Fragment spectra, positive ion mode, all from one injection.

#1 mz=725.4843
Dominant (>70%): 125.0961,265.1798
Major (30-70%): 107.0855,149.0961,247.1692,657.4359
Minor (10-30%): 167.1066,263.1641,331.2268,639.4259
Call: [M+H]+ of C40H68O11; a weak lead is Nigericin, COC1CC(CC2CCC(C)C(C(C)C(=O)O)O2)OC2(OC(C)(C3CCC(C)(C4OC(C5OC(O)(CO)C(C)CC5C)CC4C)O3)CC2C)C1C or something close to it. Retention 488 s.
Peak formulas, by exact mass: m/z 657.4359 C39H61O8+ (loss of CH8O3); m/z 639.4259 C39H59O7+ (loss of CH10O4); m/z 331.2268 C21H31O3+; m/z 265.1798 C16H25O3+; m/z 263.1641 C16H23O3+; m/z 247.1692 C16H23O2+; m/z 167.1066 C10H15O2+; m/z 149.0961 C10H13O+; m/z 125.0961 C8H13O+; m/z 107.0855 C8H11+
Structure candidates for C40H68O11 [M+H]+, most likely first: Nigericin, COC1CC(CC2CCC(C)C(C(C)C(=O)O)O2)OC2(OC(C)(C3CCC(C)(C4OC(C5OC(O)(CO)C(C)CC5C)CC4C)O3)CC2C)C1C 19%; Abierixin, COC1CC(CC(O)CCC(C)C=C(C)C(=O)O)OC2(OC(C)(C3CCC(C)(C4OC(C5OC(O)(CO)C(C)CC5C)CC4C)O3)CC2C)C1C 13%; CC1CC(C)C(O)(CO)OC1C1CC(C)C(C2(C)CCC(C3(C)CC(C)C4(OC(CC5CCC(C)C(C(C)C(=O)O)O5)CC(CO)C4C)O3)O2)O1 4%; none of these 64%

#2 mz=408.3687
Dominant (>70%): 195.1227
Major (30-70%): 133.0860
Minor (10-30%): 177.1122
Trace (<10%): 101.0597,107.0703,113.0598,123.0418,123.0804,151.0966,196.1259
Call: [M+NH4]+ of C22H46O5; a weak lead is 2-[2-[2-(2-tetradecoxyethoxy)ethoxy]ethoxy]ethanol, CCCCCCCCCCCCCCOCCOCCOCCOCCO or something close to it. Retention 499 s.
Peak formulas, by exact mass: m/z 195.1227 C8H19O5+; m/z 151.0966 C6H15O4+; m/z 107.0703 C4H11O3+
Structure candidates for C22H46O5 [M+NH4]+, most likely first: 2-[2-[2-(2-tetradecoxyethoxy)ethoxy]ethoxy]ethanol, CCCCCCCCCCCCCCOCCOCCOCCOCCO 48%; none of these 52%

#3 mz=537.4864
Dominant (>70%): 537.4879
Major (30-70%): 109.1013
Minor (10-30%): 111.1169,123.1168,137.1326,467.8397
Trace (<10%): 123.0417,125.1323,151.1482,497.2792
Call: By mass alone: 151.1482 C11H19+, 137.1326 C10H17+, 125.1323 C9H17+, 123.1168 C9H15+, 111.1169 C8H15+, 109.1013 C8H13+. Formula candidates: C34H65O4+ (51% of fragment height). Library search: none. Retention 650 s.

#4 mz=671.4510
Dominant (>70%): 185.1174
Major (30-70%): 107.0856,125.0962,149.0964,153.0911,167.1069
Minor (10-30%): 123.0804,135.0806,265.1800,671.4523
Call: Ion formula probably C40H63O8+. Another ion of the same compound would help confirm this. Retention 518 s.
Peak formulas, by exact mass: m/z 671.4523 precursor; m/z 265.1800 C16H25O3+; m/z 185.1174 C10H17O3+; m/z 167.1069 C10H15O2+; m/z 153.0911 C9H13O2+; m/z 149.0964 C10H13O+; m/z 135.0806 C9H11O+; m/z 125.0962 C8H13O+; m/z 123.0804 C8H11O+; m/z 107.0856 C8H11+

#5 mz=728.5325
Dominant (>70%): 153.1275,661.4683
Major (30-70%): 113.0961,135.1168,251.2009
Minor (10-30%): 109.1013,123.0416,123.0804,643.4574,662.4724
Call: By mass alone: 153.1275 C10H17O+, 135.1168 C10H15+, 123.0804 C8H11O+, 113.0961 C7H13O+, 109.1013 C8H13+. Formula candidates: C40H74NO10+ (88% of fragment height). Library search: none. Retention 485 s.

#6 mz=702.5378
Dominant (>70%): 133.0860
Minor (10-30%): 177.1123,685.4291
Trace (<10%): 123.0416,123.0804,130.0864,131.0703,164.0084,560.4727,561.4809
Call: Ion C35H76NO12+, likely [M+NH4]+ of C35H72O12; structure open. Class: Organooxygen compounds. A better scan would help confirm this. Retention 477 s.
Peak formulas, by exact mass: m/z 177.1123 C8H17O4+; m/z 133.0860 C6H13O3+; m/z 131.0703 C6H11O3+; m/z 123.0804 C8H11O+
Structure candidates for C35H72O12 [M+NH4]+, most likely first: CCCCCCCCCCCCCOCCOCCOCCOCCOCCOCCOCCOCCOCCOCCOCCO 23%; CC(C)CCCCCCCCCCOCCOCCOCCOCCOCCOCCOCCOCCOCCOCCOCCO 10%; none of these 67%

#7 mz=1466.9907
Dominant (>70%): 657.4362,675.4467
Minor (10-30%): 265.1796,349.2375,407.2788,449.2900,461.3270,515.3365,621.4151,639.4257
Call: Ion formula C80H140NO22+; adduct and structure open. Another ion of the same compound would help confirm this. Much of the strong signal is not assigned to this ion. Retention 488 s.

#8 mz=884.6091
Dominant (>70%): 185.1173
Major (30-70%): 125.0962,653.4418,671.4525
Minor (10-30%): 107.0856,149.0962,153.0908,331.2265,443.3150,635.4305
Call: Ion formula probably C48H86NO13+. Another ion of the same compound would help confirm this. Retention 542 s.
Peak formulas, by exact mass: m/z 443.3150 C28H43O4+; m/z 331.2265 C21H31O3+; m/z 185.1173 C10H17O3+; m/z 153.0908 C9H13O2+; m/z 149.0962 C10H13O+; m/z 125.0962 C8H13O+; m/z 107.0856 C8H11+

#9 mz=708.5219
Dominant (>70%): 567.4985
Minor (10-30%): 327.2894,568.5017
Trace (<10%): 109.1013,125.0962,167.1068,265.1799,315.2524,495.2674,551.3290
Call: By mass alone: 125.0962 C8H13O+. Formula candidates: C44H70NO6+ (83% of fragment height). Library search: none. Retention 494 s.

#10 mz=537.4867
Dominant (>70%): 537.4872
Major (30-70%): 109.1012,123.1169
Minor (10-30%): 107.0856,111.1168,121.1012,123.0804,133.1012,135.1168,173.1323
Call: By mass alone: 173.1323 C13H17+, 135.1168 C10H15+, 133.1012 C10H13+, 123.1169 C9H15+, 123.0804 C8H11O+, 121.1012 C9H13+, 111.1168 C8H15+, 109.1012 C8H13+, 107.0856 C8H11+. Formula candidates: C34H65O4+ (91% of fragment height). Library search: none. Retention 499 s.

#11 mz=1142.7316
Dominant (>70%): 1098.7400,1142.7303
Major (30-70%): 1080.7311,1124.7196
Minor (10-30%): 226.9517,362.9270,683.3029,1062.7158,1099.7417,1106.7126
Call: [M+H]+ of C59H103N3O18; a weak lead is Niphimycin, CNC(=N)NCCCC=CCCCC(C)CC(C)C1OC(=O)C(C)C(O)C=CC(C)C(O)CC(O)C(C)C(O)CCC(C)C(O)CC2(O)OC(CC(OC(=O)CC(=O)O)CC(O)CC(O)C(C)C(O)C=CC=CC1C)CC(O)C2O or something close to it. Retention 648 s.
Peak formulas, by exact mass: m/z 1142.7303 precursor; m/z 1124.7196 C59H102N3O17+ (loss of H2O); m/z 1106.7126 C59H100N3O16+ (loss of 2 H2O); m/z 1098.7400 C58H104N3O16+ (loss of CO2); m/z 1080.7311 C58H102N3O15+ (loss of CH2O3); m/z 1062.7158 C55H102N2O17+•; m/z 683.3029 C32H47N2O14+
Structure candidates for C59H103N3O18 [M+H]+, most likely first: Niphimycin, CNC(=N)NCCCC=CCCCC(C)CC(C)C1OC(=O)C(C)C(O)C=CC(C)C(O)CC(O)C(C)C(O)CCC(C)C(O)CC2(O)OC(CC(OC(=O)CC(=O)O)CC(O)CC(O)C(C)C(O)C=CC=CC1C)CC(O)C2O 23%; Scopafungin, CC(CCCC=CCCCN(C)C(=N)N)CC(C)C1OC(=O)C(C)C(O)C=CC(C)C(O)C(C)C(O)C(C)C(O)CCCC(O)CC2(O)OC(CC(OC(=O)CC(=O)O)CC(O)CC(O)C(C)C(O)C=CC=CC1C)CC(O)C2O 21%; niphimycin C, CN=C(N)NCCCC=CCCCC(C)CC(C)C1OC(=O)C(C)C(O)C=CC(C)C(O)CC(O)C(C)C(O)CCC(C)C(O)CC2(O)OC(CC(O)CC(OC(=O)CC(=O)O)CC(O)C(C)C(O)C=CC=CC1C)CC(O)C2O 11%; none of these 45%

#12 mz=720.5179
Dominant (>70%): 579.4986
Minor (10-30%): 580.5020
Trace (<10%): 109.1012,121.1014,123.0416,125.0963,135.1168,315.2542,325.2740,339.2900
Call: Ion formula probably C38H75NO9P+. Retention 494 s.
Peak formulas, by exact mass: m/z 579.4986 C36H67O5+; m/z 339.2900 C21H39O3+; m/z 325.2740 C20H37O3+; m/z 109.1012 C8H13+

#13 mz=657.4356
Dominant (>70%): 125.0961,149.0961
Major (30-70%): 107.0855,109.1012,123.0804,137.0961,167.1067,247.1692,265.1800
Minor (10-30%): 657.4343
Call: [M+H]+ of C39H60O8; a weak lead is C=CC=CCCC1CC(C)(O)CC2OC3CC4OC5CC(C)C(CCC=C(C)C(C)=CC=O)OC5(C)CC(O)C4OC3(C)CCC2O1 or something close to it. Retention 488 s.
Peak formulas, by exact mass: m/z 657.4343 precursor; m/z 265.1800 C16H25O3+; m/z 247.1692 C16H23O2+; m/z 167.1067 C10H15O2+; m/z 149.0961 C10H13O+; m/z 137.0961 C9H13O+; m/z 125.0961 C8H13O+; m/z 123.0804 C8H11O+; m/z 109.1012 C8H13+; m/z 107.0855 C8H11+
Structure candidates for C39H60O8 [M+H]+, most likely first: C=CC=CCCC1OC2CCC3(C)OC4C(O)CC5(C)OC(CCC=C(C)C(C)=CC=O)C(C)CC5OC4CC3OC2CCC1(C)O 23%; C=CC=CCCC1CC(C)(O)CC2OC3CC4OC5CC(C)C(CCC=C(C)C(C)=CC=O)OC5(C)CC(O)C4OC3(C)CCC2O1 7%; none of these 70%

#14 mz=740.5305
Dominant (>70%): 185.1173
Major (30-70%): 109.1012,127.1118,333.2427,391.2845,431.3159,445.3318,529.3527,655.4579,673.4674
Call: [M+NH4]+ of C41H70O10; a weak lead is Grisorixin methyl ester, COC(=O)C(C)C1OC(CC2CC(OC)C(C)C3(O2)OC(C)(C2CCC(C)(C4OC(C5OC(C)(O)C(C)CC5C)CC4C)O2)CC3C)CCC1C or something close to it. Retention 535 s.
Peak formulas, by exact mass: m/z 673.4674 C40H65O8+ (loss of CH9NO2); m/z 655.4579 C40H63O7+ (loss of CH11NO3); m/z 445.3318 C28H45O4+; m/z 431.3159 C27H43O4+; m/z 391.2845 C24H39O4+; m/z 333.2427 C21H33O3+; m/z 185.1173 C10H17O3+; m/z 127.1118 C8H15O+; m/z 109.1012 C8H13+
Structure candidates for C41H70O10 [M+NH4]+, most likely first: Grisorixin methyl ester, COC(=O)C(C)C1OC(CC2CC(OC)C(C)C3(O2)OC(C)(C2CCC(C)(C4OC(C5OC(C)(O)C(C)CC5C)CC4C)O2)CC3C)CCC1C 9%; Nigericin, (28S)-, COC1CC(CC2CCC(C)C(C(C)C(C)=O)O2)OC2(OC(C)(C3CCC(C)(C4OC(C5OC(O)(CO)C(C)CC5C)CC4C)O3)CC2C)C1C 3%; none of these 88%

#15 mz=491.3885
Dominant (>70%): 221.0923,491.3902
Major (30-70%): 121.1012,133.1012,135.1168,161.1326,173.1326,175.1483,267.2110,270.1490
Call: Ion formula probably C34H51O2+. Another ion of the same compound would help confirm this. Retention 484 s.
Peak formulas, by exact mass: m/z 491.3902 precursor; m/z 267.2110 C20H27+; m/z 175.1483 C13H19+; m/z 173.1326 C13H17+; m/z 161.1326 C12H17+; m/z 135.1168 C10H15+; m/z 133.1012 C10H13+; m/z 121.1012 C9H13+

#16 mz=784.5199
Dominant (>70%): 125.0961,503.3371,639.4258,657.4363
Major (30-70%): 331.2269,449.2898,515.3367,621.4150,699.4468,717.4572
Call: [M+NH4]+ of C42H70O12; a weak lead is COC1CC(CC2CCC(C)C(C(C)C(=O)O)O2)OC2(OC(C)(C3CCC(C)(C4OC(C5OC(O)(COC(C)=O)C(C)CC5C)CC4C)O3)CC2C)C1C or something close to it. Retention 550 s.
Peak formulas, by exact mass: m/z 717.4572 C41H65O10+ (loss of CH9NO2); m/z 699.4468 C41H63O9+ (loss of CH11NO3); m/z 657.4363 C39H61O8+; m/z 639.4258 C39H59O7+; m/z 621.4150 C39H57O6+; m/z 503.3371 C30H47O6+; m/z 449.2898 C26H41O6+; m/z 331.2269 C21H31O3+; m/z 125.0961 C8H13O+
Structure candidates for C42H70O12 [M+NH4]+, most likely first: COC1CC(CC2CCC(C)C(C(C)C(=O)O)O2)OC2(OC(C)(C3CCC(C)(C4OC(C5OC(O)(COC(C)=O)C(C)CC5C)CC4C)O3)CC2C)C1C 13%; none of these 87%

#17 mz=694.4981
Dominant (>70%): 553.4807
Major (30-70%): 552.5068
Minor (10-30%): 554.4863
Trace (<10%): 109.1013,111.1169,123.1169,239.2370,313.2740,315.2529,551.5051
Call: Precursor loses C2H8NO4P to 553.4807. By mass alone: 109.1013 C8H13+. No formula scored well. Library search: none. Retention 508 s.

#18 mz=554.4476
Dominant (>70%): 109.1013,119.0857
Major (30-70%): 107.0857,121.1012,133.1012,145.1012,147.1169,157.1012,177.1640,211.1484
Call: By mass alone: 157.1012 C12H13+, 147.1169 C11H15+, 145.1012 C11H13+, 133.1012 C10H13+, 121.1012 C9H13+, 119.0857 C9H11+, 109.1013 C8H13+, 107.0857 C8H11+. No formula scored well. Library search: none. Retention 585 s.

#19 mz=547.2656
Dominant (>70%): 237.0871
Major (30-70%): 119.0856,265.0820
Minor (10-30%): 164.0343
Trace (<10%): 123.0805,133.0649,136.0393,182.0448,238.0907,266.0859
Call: Ion formula probably C28H39N2O9+. A better scan would help confirm this. Retention 478 s.
Peak formulas, by exact mass: m/z 265.0820 C12H13N2O5+; m/z 237.0871 C11H13N2O4+; m/z 164.0343 C8H6NO3+; m/z 136.0393 C7H6NO2+; m/z 119.0856 C9H11+
Structure candidates for C28H38N2O9 [M+H]+, most likely first: CCCCC1C(=O)OC(C)C(NC(=O)c2cccc(NC=O)c2O)C(=O)OC(C)C1OC(=O)C1CCCCC1 (in silico) 7%; CC=C(C)C(=O)OC1C(C)OC(=O)C(NC(=O)c2cccc(NC=O)c2O)C(C)OC(=O)C1CCCCCC (in silico) 3%; none of these 90%

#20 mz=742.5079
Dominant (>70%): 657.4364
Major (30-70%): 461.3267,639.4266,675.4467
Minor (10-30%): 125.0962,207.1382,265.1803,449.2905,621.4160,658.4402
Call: [M+NH4]+ of C40H68O11; best candidate, uncertain: Nigericin, COC1CC(CC2CCC(C)C(C(C)C(=O)O)O2)OC2(OC(C)(C3CCC(C)(C4OC(C5OC(O)(CO)C(C)CC5C)CC4C)O3)CC2C)C1C. Retention 561 s.
Peak formulas, by exact mass: m/z 675.4467 C39H63O9+ (loss of CH9NO2); m/z 657.4364 C39H61O8+ (loss of CH11NO3); m/z 639.4266 C39H59O7+; m/z 461.3267 C28H45O5+; m/z 449.2905 C26H41O6+; m/z 265.1803 C16H25O3+; m/z 207.1382 C13H19O2+; m/z 125.0962 C8H13O+
Structure candidates for C40H68O11 [M+NH4]+, most likely first: Nigericin, COC1CC(CC2CCC(C)C(C(C)C(=O)O)O2)OC2(OC(C)(C3CCC(C)(C4OC(C5OC(O)(CO)C(C)CC5C)CC4C)O3)CC2C)C1C 54%; Abierixin, COC1CC(CC(O)CCC(C)C=C(C)C(=O)O)OC2(OC(C)(C3CCC(C)(C4OC(C5OC(O)(CO)C(C)CC5C)CC4C)O3)CC2C)C1C 14%; none of these 32%

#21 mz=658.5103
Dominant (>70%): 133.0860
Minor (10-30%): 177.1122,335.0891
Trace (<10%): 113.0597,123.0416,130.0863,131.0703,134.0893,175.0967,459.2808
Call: Ion C33H72NO11+, likely [M+NH4]+ of C33H68O11; structure open. Retention 478 s.
Peak formulas, by exact mass: m/z 459.2808 C20H43O11+; m/z 177.1122 C8H17O4+; m/z 133.0860 C6H13O3+
Structure candidates for C33H68O11 [M+NH4]+, most likely first: CCCCCCCCCCCC(C)OCCOCCOCCOCCOCCOCCOCCOCCOCCOCCO 15%; C13-Alcohol-10-ethoxylate, CCCCCCCCCCCCCOCCOCCOCCOCCOCCOCCOCCOCCOCCOCCO 10%; none of these 75%

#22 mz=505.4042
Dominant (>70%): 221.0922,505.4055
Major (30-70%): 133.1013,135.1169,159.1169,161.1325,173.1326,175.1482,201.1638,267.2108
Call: Ion formula C35H53O2+; adduct and structure open. Another ion of the same compound would help confirm this. Retention 494 s.
Peak formulas, by exact mass: m/z 505.4055 precursor; m/z 267.2108 C20H27+; m/z 201.1638 C15H21+; m/z 175.1482 C13H19+; m/z 173.1326 C13H17+; m/z 161.1325 C12H17+; m/z 159.1169 C12H15+; m/z 135.1169 C10H15+; m/z 133.1013 C10H13+

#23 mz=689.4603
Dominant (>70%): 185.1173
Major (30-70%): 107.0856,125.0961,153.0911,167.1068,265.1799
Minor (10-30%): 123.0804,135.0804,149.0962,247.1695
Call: Ion C40H65O9+, likely [M+H]+ of C40H64O9; structure open. Retention 523 s.
Peak formulas, by exact mass: m/z 265.1799 C16H25O3+; m/z 247.1695 C16H23O2+; m/z 185.1173 C10H17O3+; m/z 167.1068 C10H15O2+; m/z 153.0911 C9H13O2+; m/z 149.0962 C10H13O+; m/z 135.0804 C9H11O+; m/z 125.0961 C8H13O+; m/z 123.0804 C8H11O+; m/z 107.0856 C8H11+

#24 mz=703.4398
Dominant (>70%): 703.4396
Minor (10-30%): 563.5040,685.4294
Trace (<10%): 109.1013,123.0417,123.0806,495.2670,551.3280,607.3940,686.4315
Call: Ion formula C38H64NaO10+; adduct and structure open. Another ion of the same compound would help confirm this. Retention 508 s.

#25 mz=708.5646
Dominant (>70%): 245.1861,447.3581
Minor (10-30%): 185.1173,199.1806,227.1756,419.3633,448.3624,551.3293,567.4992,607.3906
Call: No formula scored well. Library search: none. Retention 518 s.

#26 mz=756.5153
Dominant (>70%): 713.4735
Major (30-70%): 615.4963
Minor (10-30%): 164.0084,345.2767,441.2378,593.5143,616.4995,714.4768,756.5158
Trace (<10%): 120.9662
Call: Likely the lipid PE 34:1;O (C39H76NO9P, [M+Na]+). Retention 646 s.
Peak formulas, by exact mass: m/z 756.5158 precursor; m/z 713.4735 C37H71NaO9P+ (loss of C2H5N); m/z 615.4963 C37H68NaO5+; m/z 593.5143 C37H69O5+; m/z 441.2378 C21H39NaO6P+; m/z 345.2767 C21H38NaO2+; m/z 164.0084 C2H8NNaO4P+

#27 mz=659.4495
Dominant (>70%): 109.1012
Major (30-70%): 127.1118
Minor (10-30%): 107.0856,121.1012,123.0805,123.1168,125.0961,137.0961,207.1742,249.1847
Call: [M+H]+ of C39H62O8; best candidate, uncertain: C=CC=CCCC1OC2CCC3(C)OC4C(O)CC5(C)OC(CCC=C(C)C(C)=CCO)C(C)CC5OC4CC3OC2CCC1(C)O. Retention 508 s.
Peak formulas, by exact mass: m/z 249.1847 C16H25O2+; m/z 207.1742 C14H23O+; m/z 137.0961 C9H13O+; m/z 127.1118 C8H15O+; m/z 125.0961 C8H13O+; m/z 123.1168 C9H15+; m/z 123.0805 C8H11O+; m/z 121.1012 C9H13+; m/z 109.1012 C8H13+; m/z 107.0856 C8H11+
Structure candidates for C39H62O8 [M+H]+, most likely first: C=CC=CCCC1OC2CCC3(C)OC4C(O)CC5(C)OC(CCC=C(C)C(C)=CCO)C(C)CC5OC4CC3OC2CCC1(C)O 55%; none of these 45%

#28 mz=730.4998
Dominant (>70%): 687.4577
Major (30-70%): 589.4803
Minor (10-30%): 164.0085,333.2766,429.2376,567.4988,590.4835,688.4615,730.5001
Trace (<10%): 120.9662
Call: Likely the lipid PE 32:0;O (C37H74NO9P, [M+Na]+). Retention 650 s.
Peak formulas, by exact mass: m/z 730.5001 precursor; m/z 687.4577 C35H69NaO9P+ (loss of C2H5N); m/z 589.4803 C35H66NaO5+; m/z 567.4988 C35H67O5+; m/z 429.2376 C20H39NaO6P+; m/z 333.2766 C20H38NaO2+; m/z 164.0085 C2H8NNaO4P+

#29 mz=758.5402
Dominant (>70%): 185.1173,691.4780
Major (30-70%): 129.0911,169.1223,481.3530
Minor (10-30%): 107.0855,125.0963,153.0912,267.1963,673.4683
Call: By mass alone: 169.1223 C10H17O2+, 153.0912 C9H13O2+, 129.0911 C7H13O2+, 125.0963 C8H13O+, 107.0855 C8H11+. Formula candidates: C41H76NO11+ (89% of fragment height). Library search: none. Retention 502 s.

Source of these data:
MS platform: Q Exactive
Study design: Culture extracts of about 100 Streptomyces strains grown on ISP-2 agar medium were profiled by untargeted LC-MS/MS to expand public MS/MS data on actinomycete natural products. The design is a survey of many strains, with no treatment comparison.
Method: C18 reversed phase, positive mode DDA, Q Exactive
Run type: pooled QC
Project: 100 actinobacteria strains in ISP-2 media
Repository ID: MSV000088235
